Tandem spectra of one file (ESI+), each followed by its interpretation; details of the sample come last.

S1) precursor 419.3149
57.070,48 [C4H9+]; 71.086,100 [C5H11+]; 75.921,5
85.102,58 [C6H13+]; 149.023,94 [C8H5O3+]; 218.976,25
222.756,5; 303.338,7; 389.909,5
Annotation: Likely formula C26H42O4 ([M+H]+, ion C26H43O4+). Likely class: Benzene and substituted derivatives. RT = 1.8 min.
Candidates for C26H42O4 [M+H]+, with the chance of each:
- Diisononyl phthalate, CC(C)CCCCCCOC(=O)c1ccccc1C(=O)OCCCCCCC(C)C: 30%
- Bis(3,5,5-trimethylhexyl) phthalate, CC(CCOC(=O)c1ccccc1C(=O)OCCC(C)CC(C)(C)C)CC(C)(C)C: 5%
- bis(2,4-dimethylheptyl) benzene-1,2-dicarboxylate, CCCC(C)CC(C)COC(=O)c1ccccc1C(=O)OCC(C)CC(C)CCC: 3%
- not listed: 62%

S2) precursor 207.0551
179.060,100 [C12H7N2+ (CO lost)]; 197.071,23; 207.055,17 [C13H7N2O+ (precursor)]
Annotation: Tentative composition C13H7N2O+. RT = 1.9 min.
Candidates, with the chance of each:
- phenazine-1-carboxylic acid, O=C(O)c1cccc2nc3ccccc3nc12 as [M+H-H2O]+: 14%
- 2-(3-formylinden-1-ylidene)propanedinitrile, N#CC(C#N)=C1C=C(C=O)c2ccccc21 as [M+H]+: 4%
- not listed: 82%

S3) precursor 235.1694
51.059,5; 57.071,37 [C4H9+]; 117.051,5
179.107,31 [C11H15O2+ (C4H8 lost)]; 224.999,7; 235.169,100 [C15H23O2+ (precursor)]
Annotation: Likely formula C15H22O2 ([M+H]+, ion C15H23O2+). RT = 1.9 min.
Candidates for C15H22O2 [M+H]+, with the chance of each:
- 3,5-Ditert-butyl-4-hydroxybenzaldehyde, CC(C)(C)c1cc(C=O)cc(C(C)(C)C)c1O: 34%
- 3,5-Di-tert-butylsalicylaldehyde, CC(C)(C)c1cc(C=O)c(O)c(C(C)(C)C)c1: 4%
- not listed: 62%

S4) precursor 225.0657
179.060,17 [C12H7N2+ (CH2O2 lost)]; 197.071,2 [C12H9N2O+ (CO lost)]; 207.055,44 [C13H7N2O+ (H2O lost)]
225.065,100 [C13H9N2O2+ (precursor)]
Annotation: Likely phenazine-1-carboxylic acid, O=C(O)c1cccc2nc3ccccc3nc12 (C13H8N2O2, [M+H]+). Likely class: Diazanaphthalenes. RT = 1.9 min.
Candidates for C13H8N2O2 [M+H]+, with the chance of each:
- phenazine-1-carboxylic acid, O=C(O)c1cccc2nc3ccccc3nc12: 90%
- not listed: 10%

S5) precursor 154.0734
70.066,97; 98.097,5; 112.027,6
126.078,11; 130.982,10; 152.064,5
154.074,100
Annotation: Precursor loses CO to 126.078. No formula scored well. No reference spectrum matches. RT = 1.9 min

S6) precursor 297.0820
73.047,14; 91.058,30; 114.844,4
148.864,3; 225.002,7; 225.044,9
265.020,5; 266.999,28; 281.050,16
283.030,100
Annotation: Likely iron adduct ion: FeC10H25O4S+. RT = 1.9 min

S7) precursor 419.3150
57.071,53 [C4H9+]; 71.086,100 [C5H11+]; 85.102,51 [C6H13+]
107.886,4; 149.023,87 [C8H5O3+]; 223.104,13
389.658,5
Annotation: Likely formula C26H42O4 ([M+H]+, ion C26H43O4+). Likely class: Benzene and substituted derivatives. RT = 1.9 min.
Candidates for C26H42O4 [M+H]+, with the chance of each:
- Diisononyl phthalate, CC(C)CCCCCCOC(=O)c1ccccc1C(=O)OCCCCCCC(C)C: 30%
- Bis(3,5,5-trimethylhexyl) phthalate, CC(CCOC(=O)c1ccccc1C(=O)OCCC(C)CC(C)(C)C)CC(C)(C)C: 5%
- bis(2,4-dimethylheptyl) benzene-1,2-dicarboxylate, CCCC(C)CC(C)COC(=O)c1ccccc1C(=O)OCC(C)CC(C)CCC: 3%
- not listed: 62%

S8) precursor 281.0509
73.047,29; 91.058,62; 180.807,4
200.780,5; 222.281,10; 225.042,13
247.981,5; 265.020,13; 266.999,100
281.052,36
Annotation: Likely siloxane background ion. RT = 2.0 min

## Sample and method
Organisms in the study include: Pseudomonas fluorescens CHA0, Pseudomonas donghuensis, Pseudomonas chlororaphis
Mass spectrometer: Q Exactive HF
Study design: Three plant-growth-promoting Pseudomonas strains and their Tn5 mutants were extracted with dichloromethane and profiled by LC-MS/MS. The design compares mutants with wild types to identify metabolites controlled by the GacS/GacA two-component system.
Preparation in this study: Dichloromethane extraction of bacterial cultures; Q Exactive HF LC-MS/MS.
Extract: dichloromethane
Project: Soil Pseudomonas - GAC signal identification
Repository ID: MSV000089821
